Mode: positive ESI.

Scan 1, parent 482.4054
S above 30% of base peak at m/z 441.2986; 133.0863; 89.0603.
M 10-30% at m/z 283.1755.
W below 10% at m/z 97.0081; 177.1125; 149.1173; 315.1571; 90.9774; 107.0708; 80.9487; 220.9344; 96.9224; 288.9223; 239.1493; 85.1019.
The ion is C25H56NO7+. A better scan would help confirm this. The spectrum may be mixed. Eluted at 6.4 min. CE 27.5.

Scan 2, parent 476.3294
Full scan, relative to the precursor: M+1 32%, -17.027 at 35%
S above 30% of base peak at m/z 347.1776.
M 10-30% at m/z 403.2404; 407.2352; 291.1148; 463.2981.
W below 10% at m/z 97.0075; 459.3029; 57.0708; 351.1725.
Tentatively bis(2,4-ditert-butylphenyl) hydrogen phosphite, CC(C)(C)c1ccc(OP(O)Oc2ccc(C(C)(C)C)cc2C(C)(C)C)c(C(C)(C)C)c1 (C28H43O3P, [M+NH4]+). Likely class: Benzene and substituted derivatives. (p = 0.57). Eluted at 6.5 min. CE 27.5.
Ranked candidates for C28H43O3P [M+NH4]+: 57% bis(2,4-ditert-butylphenyl) hydrogen phosphite, CC(C)(C)c1ccc(OP(O)Oc2ccc(C(C)(C)C)cc2C(C)(C)C)c(C(C)(C)C)c1 | 43% none of these
Annotated peaks: m/z 291.1148 C16H20O3P+ loss of C12H27N | m/z 347.1776 C20H28O3P+ loss of C8H19N | m/z 403.2404 C24H36O3P+ loss of C4H11N | m/z 459.3029 C28H44O3P+ loss of NH3

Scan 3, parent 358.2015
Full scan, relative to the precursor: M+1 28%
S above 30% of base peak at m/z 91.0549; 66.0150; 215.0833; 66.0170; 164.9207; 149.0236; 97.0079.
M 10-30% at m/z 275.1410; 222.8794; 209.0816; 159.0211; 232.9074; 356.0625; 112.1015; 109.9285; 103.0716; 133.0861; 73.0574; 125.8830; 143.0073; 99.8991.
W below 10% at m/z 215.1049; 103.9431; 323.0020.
Tentative composition C21H28NO4+. Much of the strong signal is not assigned to this ion. Eluted at 6.5 min. CE 27.5.

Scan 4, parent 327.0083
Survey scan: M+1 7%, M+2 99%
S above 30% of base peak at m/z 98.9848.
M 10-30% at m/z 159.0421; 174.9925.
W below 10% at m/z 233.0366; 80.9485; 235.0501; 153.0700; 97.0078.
Tentative composition C9H19Cl3O4P+. Eluted at 6.5 min. CE 27.5.

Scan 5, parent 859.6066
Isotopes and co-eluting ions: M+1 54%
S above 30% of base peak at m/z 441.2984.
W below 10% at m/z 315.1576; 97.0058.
Tentative composition C52H84NaO8+. (p = 0.76). Eluted at 6.5 min. CE 27.5.
Annotated peaks: m/z 441.2984 C26H42NaO4+

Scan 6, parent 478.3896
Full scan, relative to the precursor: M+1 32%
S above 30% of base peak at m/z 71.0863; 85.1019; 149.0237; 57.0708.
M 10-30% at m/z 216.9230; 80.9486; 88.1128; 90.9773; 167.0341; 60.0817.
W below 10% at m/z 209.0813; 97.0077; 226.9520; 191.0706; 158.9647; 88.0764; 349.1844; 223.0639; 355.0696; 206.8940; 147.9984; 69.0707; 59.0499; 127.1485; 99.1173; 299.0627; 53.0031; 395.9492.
Tentative composition C29H52NO4+. (p = 0.72). Eluted at 6.5 min. CE 27.5.
Ranked candidates for C29H48O4 [M+NH4]+: 12% 1-O-decyl 2-O-undecyl benzene-1,2-dicarboxylate, CCCCCCCCCCCOC(=O)c1ccccc1C(=O)OCCCCCCCCCC | 3% 2-O-octadecyl 1-O-propyl benzene-1,2-dicarboxylate, CCCCCCCCCCCCCCCCCCOC(=O)c1ccccc1C(=O)OCCC | 85% none of these
Annotated peaks: m/z 57.0708 C4H9+ | m/z 71.0863 C5H11+ | m/z 85.1019 C6H13+ | m/z 149.0237 C8H5O3+ | m/z 167.0341 C8H7O4+ | m/z 191.0706 C11H11O3+ | m/z 209.0813 C11H13O4+

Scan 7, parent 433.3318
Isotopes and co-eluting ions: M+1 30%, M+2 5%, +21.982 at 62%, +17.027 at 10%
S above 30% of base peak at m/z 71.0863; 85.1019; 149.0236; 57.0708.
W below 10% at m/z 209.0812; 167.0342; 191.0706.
Ion C27H45O4+, likely [M+H]+ of C27H44O4; structure open. Likely class: Benzene and substituted derivatives. (p = 0.91). Eluted at 6.5 min. CE 27.5.
Ranked candidates for C27H44O4 [M+H]+: 14% CC(C)CCCCCCCOC(=O)c1ccccc1C(=O)OCCCCCCC(C)C | 9% 2-O-decyl 1-O-nonyl benzene-1,2-dicarboxylate, CCCCCCCCCCOC(=O)c1ccccc1C(=O)OCCCCCCCCC | 77% none of these
Annotated peaks: m/z 57.0708 C4H9+ | m/z 71.0863 C5H11+ | m/z 85.1019 C6H13+ | m/z 149.0236 C8H5O3+ | m/z 167.0342 C8H7O4+ | m/z 191.0706 C11H11O3+ | m/z 209.0812 C11H13O4+

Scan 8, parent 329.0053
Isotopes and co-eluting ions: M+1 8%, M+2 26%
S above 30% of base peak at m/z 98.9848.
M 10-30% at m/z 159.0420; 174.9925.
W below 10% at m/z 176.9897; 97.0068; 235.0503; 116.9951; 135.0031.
Tentative composition C9H19Cl3O4P+. The selected precursor is its M+2 isotope peak. Eluted at 6.5 min. CE 27.5.

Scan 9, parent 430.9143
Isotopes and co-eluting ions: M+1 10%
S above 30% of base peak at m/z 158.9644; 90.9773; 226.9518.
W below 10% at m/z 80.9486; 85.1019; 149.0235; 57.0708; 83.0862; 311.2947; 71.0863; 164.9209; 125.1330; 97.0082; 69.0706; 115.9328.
Probably not a sample metabolite as such: salt cluster ion, C6H6O12Na7+. (p = 0.84). Eluted at 6.5 min. CE 27.5.

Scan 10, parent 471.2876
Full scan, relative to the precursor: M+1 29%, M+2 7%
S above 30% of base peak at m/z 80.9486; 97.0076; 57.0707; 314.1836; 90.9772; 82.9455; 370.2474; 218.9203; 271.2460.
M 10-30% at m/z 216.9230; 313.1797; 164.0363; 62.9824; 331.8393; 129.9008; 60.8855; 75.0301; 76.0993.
Tentative composition C27H44KO4+. This ion alone may not settle the call. Much of the strong signal is not assigned to this ion. Eluted at 6.5 min. CE 27.5.

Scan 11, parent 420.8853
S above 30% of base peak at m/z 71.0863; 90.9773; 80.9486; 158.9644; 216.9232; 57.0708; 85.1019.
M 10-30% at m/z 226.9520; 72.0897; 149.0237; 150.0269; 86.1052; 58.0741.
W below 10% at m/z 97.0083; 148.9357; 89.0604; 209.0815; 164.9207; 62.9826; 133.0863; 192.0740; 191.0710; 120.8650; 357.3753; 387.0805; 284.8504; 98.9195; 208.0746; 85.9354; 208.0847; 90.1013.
Reads as inorganic or metal-containing ion. A better scan would help confirm this. (p = 0.78) The spectrum may be mixed. Eluted at 6.5 min. CE 27.5.

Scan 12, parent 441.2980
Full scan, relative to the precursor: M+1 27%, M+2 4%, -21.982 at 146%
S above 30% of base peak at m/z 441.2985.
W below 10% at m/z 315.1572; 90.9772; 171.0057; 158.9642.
[M+Na]+ of C26H42O4; probably Diisononyl phthalate, CC(C)CCCCCCOC(=O)c1ccccc1C(=O)OCCCCCCC(C)C or a near isomer. Likely class: Benzene and substituted derivatives. (p = 0.74). Eluted at 6.5 min. CE 27.5.
Ranked candidates for C26H42O4 [M+Na]+: 74% Diisononyl phthalate, CC(C)CCCCCCOC(=O)c1ccccc1C(=O)OCCCCCCC(C)C | 7% Bis(3,5,5-trimethylhexyl) phthalate, CC(CCOC(=O)c1ccccc1C(=O)OCCC(C)CC(C)(C)C)CC(C)(C)C | 5% Dinonyl phthalate, CCCCCCCCCOC(=O)c1ccccc1C(=O)OCCCCCCCCC | 3% bis(2,4-dimethylheptyl) benzene-1,2-dicarboxylate, CCCC(C)CC(C)COC(=O)c1ccccc1C(=O)OCC(C)CC(C)CCC | 11% none of these
Annotated peaks: m/z 315.1572 C17H24NaO4+ loss of C9H18 | m/z 441.2985 C26H42NaO4+ precursor

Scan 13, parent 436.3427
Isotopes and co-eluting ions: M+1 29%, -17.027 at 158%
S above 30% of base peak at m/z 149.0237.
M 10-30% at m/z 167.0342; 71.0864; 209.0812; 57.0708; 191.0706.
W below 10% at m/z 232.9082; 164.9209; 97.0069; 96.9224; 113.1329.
[M+NH4]+ of C26H42O4; a weak lead is Diisononyl phthalate, CC(C)CCCCCCOC(=O)c1ccccc1C(=O)OCCCCCCC(C)C or something close to it. Likely class: Benzene and substituted derivatives. (p = 0.68). Eluted at 6.6 min. CE 27.5.
Ranked candidates for C26H42O4 [M+NH4]+: 27% Diisononyl phthalate, CC(C)CCCCCCOC(=O)c1ccccc1C(=O)OCCCCCCC(C)C | 3% 3-O-pentadecyl 1-O-propyl benzene-1,3-dicarboxylate, CCCCCCCCCCCCCCCOC(=O)c1cccc(C(=O)OCCC)c1 | 3% Dinonyl phthalate, CCCCCCCCCOC(=O)c1ccccc1C(=O)OCCCCCCCCC | 3% Octyl decyl phthalate, CCCCCCCCCCOC(=O)c1ccccc1C(=O)OCCCCCCCC | 64% none of these
Annotated peaks: m/z 57.0708 C4H9+ | m/z 71.0864 C5H11+ | m/z 149.0237 C8H5O3+ | m/z 167.0342 C8H7O4+ | m/z 191.0706 C11H11O3+ | m/z 209.0812 C11H13O4+

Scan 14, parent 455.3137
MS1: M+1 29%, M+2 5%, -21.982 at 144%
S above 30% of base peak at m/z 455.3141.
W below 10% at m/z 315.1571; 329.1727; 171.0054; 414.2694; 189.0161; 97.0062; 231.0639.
[M+Na]+ of C27H44O4; a weak lead is CC(C)CCCCCCCOC(=O)c1ccccc1C(=O)OCCCCCCC(C)C or something close to it. Likely class: Benzene and substituted derivatives. (p = 0.51). Eluted at 6.6 min. CE 27.5.
Ranked candidates for C27H44O4 [M+Na]+: 30% 2-O-decyl 1-O-nonyl benzene-1,2-dicarboxylate, CCCCCCCCCCOC(=O)c1ccccc1C(=O)OCCCCCCCCC | 12% CC(C)CCCCCCCOC(=O)c1ccccc1C(=O)OCCCCCCC(C)C | 4% 1-O-decyl 2-O-(7-methyloctyl) benzene-1,2-dicarboxylate, CCCCCCCCCCOC(=O)c1ccccc1C(=O)OCCCCCCC(C)C | 3% 2-O-(8-methylnonyl) 1-O-nonyl benzene-1,2-dicarboxylate, CCCCCCCCCOC(=O)c1ccccc1C(=O)OCCCCCCCC(C)C | 51% none of these
Annotated peaks: m/z 189.0161 C8H6NaO4+ | m/z 231.0639 C11H12NaO4+ | m/z 315.1571 C17H24NaO4+ loss of C10H20 | m/z 329.1727 C18H26NaO4+ loss of C9H18 | m/z 455.3141 C27H44NaO4+ precursor

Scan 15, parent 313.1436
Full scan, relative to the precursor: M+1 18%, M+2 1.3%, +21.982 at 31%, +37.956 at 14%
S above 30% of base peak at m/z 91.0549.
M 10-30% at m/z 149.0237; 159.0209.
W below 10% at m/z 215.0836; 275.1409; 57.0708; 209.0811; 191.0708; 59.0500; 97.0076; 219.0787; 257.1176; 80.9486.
[M+H]+ of C19H20O4; probably Benzyl butyl phthalate, CCCCOC(=O)c1ccccc1C(=O)OCc1ccccc1 or a near isomer. (p = 0.83). Eluted at 6.6 min. CE 27.5.
Ranked candidates for C19H20O4 [M+H]+: 83% Benzyl butyl phthalate, CCCCOC(=O)c1ccccc1C(=O)OCc1ccccc1 | 17% none of these
Annotated peaks: m/z 57.0708 C4H9+ | m/z 91.0549 C7H7+ | m/z 149.0237 C8H5O3+ loss of C11H16O | m/z 209.0811 C11H13O4+ loss of C8H8

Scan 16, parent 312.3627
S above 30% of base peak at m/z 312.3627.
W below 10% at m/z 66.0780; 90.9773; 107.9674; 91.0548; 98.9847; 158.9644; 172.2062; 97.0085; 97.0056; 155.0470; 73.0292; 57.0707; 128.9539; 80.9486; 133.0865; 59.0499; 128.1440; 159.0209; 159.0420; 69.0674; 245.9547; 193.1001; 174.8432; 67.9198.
By mass alone: 172.2062 C11H26N+, 128.1440 C8H18N+, 91.0548 C7H7+, 73.0292 C3H5O2+, 59.0499 C3H7O+, 57.0707 C4H9+. The spectrum may be mixed. Eluted at 6.6 min. CE 27.5.

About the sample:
Organism: Homo sapiens
Instrument: Thermo Q Exactive Orbitrap
Sample: treatment: adipogenic differentiation cocktail; time: day 12; extract: hexane phase; method: hexane phase; reversed phase C18; positive mode; material: Adipocyte spheroids; strain: TERT-hWA
Project: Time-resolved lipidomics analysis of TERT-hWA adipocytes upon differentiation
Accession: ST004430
